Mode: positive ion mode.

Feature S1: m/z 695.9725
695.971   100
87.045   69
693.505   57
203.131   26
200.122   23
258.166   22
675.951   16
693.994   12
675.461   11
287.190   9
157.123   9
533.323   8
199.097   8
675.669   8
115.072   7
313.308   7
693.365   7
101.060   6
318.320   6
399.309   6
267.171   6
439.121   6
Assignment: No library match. No formula scored well. Small ions: 101.060 C5H9O2+, 87.045 C4H7O2+. Retention 507 s.

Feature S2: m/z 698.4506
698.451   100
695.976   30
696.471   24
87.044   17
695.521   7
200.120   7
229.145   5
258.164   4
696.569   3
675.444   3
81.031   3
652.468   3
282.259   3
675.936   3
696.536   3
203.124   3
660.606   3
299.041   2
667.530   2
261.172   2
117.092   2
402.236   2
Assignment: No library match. No formula scored well. Small ions: 117.092 C6H13O2+, 87.044 C4H7O2+. Retention 507 s.

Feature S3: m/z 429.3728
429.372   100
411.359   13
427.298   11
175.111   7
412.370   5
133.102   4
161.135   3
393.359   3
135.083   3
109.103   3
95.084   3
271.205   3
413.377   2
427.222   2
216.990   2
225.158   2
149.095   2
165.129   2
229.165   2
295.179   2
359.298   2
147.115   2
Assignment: Composition C29H49O2+; not identified further. Retention 510 s.

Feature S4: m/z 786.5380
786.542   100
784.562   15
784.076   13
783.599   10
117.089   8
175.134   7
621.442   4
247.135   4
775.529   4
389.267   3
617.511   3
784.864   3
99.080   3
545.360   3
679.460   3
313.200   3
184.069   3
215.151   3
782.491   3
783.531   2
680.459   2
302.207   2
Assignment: Ion formula probably C44H78NNaO7P+. Another ion of the same compound would help confirm this. Retention 511 s.

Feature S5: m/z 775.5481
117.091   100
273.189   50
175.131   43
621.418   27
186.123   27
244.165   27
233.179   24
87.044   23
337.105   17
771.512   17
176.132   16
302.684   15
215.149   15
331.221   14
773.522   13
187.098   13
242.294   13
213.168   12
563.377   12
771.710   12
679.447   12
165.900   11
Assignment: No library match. No formula scored well. Small ions: 117.091 C6H13O2+, 87.044 C4H7O2+. Retention 511 s.

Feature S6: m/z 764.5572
117.090   100
175.132   47 C9H19O3+
233.175   35 C12H25O4+
99.080   22 C6H11O+
262.200   22 C13H28NO4+
166.129   15
115.075   12 C6H11O2+
309.230   11 C18H31NO3+•
337.108   10
157.123   10 C9H17O2+
349.254   10
101.092   9
204.153   9
291.217   9
137.108   9
146.112   9
234.185   9 C15H24NO+
184.070   7
761.508   7
425.301   7 C21H46O6P+
465.346   7
407.809   7
Assignment: Ion formula probably C44H79NO7P+. This scan alone may not settle the call. Retention 513 s.

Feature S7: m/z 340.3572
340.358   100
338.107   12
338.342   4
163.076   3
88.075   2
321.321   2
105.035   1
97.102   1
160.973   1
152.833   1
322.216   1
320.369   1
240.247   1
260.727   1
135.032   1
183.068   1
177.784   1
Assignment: Ion formula probably C22H46NO+. Retention 513 s.

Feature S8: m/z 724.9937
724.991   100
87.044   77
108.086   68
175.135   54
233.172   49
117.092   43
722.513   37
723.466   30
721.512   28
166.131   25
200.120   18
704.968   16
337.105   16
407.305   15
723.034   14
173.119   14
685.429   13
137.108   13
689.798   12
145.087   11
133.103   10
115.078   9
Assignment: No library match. No formula scored well. Small ions: 137.108 C8H13N2+, 87.044 C4H7O2+. Retention 515 s.

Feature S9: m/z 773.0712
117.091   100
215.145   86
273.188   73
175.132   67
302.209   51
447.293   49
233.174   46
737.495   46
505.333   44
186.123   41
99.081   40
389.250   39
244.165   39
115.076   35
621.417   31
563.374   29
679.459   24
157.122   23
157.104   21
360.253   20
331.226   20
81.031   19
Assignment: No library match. No formula scored well. Small ions: 117.091 C6H13O2+, 115.076 C6H11O2+, 99.081 C6H11O+. Retention 515 s.

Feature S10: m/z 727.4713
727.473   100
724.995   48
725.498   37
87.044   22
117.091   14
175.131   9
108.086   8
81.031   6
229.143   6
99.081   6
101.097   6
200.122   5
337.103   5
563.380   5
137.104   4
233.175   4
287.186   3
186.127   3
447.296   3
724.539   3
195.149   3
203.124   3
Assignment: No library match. No formula scored well. Small ions: 117.091 C6H13O2+, 99.081 C6H11O+, 87.044 C4H7O2+. Retention 516 s.

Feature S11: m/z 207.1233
207.124   100 precursor
165.114   49 C8H13N4+
148.086   23 C8H10N3+
124.086   13 C6H10N3+
83.061   9 C4H7N2+
166.118   9
166.098   9 C8H12N3O+
149.092   6
118.949   3
150.067   2 C7H8N3O+
125.069   2
149.067   2
165.193   2
167.113   2
170.000   2
164.911   1
Assignment: Ion C10H15N4O+, likely [M+H]+ of C10H14N4O; structure open. This scan alone may not settle the call. Retention 518 s.

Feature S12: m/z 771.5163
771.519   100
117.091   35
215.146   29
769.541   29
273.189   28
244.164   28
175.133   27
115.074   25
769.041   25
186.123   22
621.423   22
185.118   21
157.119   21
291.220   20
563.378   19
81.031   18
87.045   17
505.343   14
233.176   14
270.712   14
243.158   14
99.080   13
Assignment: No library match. No formula scored well. Small ions: 117.091 C6H13O2+, 87.045 C4H7O2+. Retention 520 s.

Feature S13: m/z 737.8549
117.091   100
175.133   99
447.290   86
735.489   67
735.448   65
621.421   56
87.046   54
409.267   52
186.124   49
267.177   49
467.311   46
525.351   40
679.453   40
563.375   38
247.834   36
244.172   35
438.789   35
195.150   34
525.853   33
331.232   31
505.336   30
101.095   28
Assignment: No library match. No formula scored well. Small ions: 117.091 C6H13O2+. Retention 520 s.

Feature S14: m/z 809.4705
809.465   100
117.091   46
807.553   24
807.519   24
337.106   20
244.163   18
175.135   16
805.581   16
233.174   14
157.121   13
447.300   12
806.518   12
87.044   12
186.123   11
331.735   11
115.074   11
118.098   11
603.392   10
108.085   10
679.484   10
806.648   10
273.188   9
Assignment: Ion formula probably C43H69O14+. This scan alone may not settle the call. Retention 521 s.

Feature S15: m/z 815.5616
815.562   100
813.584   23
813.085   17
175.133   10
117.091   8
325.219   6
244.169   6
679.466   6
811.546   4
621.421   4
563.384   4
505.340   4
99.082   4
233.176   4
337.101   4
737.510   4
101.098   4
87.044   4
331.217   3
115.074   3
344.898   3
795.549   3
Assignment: Ion formula probably C42H82NNaO10P+. The selected precursor is its M+1 isotope peak. Retention 521 s.

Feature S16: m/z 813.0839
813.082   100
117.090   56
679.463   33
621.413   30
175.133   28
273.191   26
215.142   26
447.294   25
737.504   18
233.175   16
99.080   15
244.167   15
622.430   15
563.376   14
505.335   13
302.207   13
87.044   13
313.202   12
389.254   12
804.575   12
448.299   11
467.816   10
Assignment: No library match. No formula scored well. Small ions: 99.080 C6H11O+, 87.044 C4H7O2+. Retention 523 s.

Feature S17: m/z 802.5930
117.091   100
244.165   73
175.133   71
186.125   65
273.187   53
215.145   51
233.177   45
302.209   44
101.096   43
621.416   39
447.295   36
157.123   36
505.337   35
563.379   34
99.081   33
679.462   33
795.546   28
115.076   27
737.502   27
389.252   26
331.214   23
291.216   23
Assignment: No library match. No formula scored well. Small ions: 117.091 C6H13O2+, 101.096 C6H13O+, 99.081 C6H11O+. Retention 525 s.

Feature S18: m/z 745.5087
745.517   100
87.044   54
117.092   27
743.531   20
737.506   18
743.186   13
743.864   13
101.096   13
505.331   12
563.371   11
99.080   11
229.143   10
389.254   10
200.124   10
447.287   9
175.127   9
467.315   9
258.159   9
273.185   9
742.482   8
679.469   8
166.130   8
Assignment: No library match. No formula scored well. Small ions: 101.096 C6H13O+, 87.044 C4H7O2+. Retention 525 s.

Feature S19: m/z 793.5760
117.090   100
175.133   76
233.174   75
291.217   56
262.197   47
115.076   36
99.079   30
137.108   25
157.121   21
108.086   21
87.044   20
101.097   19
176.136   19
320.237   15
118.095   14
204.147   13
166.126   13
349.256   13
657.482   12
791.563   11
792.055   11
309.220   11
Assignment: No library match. No formula scored well. Small ions: 137.108 C8H13N2+, 115.076 C6H11O2+, 87.044 C4H7O2+. Retention 526 s.

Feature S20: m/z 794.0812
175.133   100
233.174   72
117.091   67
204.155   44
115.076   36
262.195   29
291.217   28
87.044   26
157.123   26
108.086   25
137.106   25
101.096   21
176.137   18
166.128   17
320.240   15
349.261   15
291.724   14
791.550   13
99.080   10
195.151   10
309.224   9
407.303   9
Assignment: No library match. No formula scored well. Small ions: 157.123 C9H17O2+, 115.076 C6H11O2+, 87.044 C4H7O2+. Retention 527 s.

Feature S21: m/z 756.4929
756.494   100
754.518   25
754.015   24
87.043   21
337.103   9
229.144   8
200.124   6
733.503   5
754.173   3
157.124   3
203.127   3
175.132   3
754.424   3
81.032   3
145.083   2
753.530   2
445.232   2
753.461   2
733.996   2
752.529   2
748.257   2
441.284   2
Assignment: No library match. No formula scored well. Small ions: 87.043 C4H7O2+. Retention 527 s.

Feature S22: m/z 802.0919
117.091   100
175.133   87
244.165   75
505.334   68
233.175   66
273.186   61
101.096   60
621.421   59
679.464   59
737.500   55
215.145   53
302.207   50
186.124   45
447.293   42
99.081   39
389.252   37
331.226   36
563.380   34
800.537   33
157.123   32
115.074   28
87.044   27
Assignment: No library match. No formula scored well. Small ions: 157.123 C9H17O2+, 87.044 C4H7O2+. Retention 528 s.

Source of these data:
Species: Homo sapiens
Acquired on: maXis
Preparation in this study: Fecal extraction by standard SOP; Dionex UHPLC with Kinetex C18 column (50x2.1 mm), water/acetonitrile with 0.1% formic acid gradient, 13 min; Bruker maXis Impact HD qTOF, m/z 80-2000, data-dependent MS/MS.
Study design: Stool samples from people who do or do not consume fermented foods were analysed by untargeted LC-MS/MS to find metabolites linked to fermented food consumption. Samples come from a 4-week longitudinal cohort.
Material: feces
Data set: Danone fermentation study
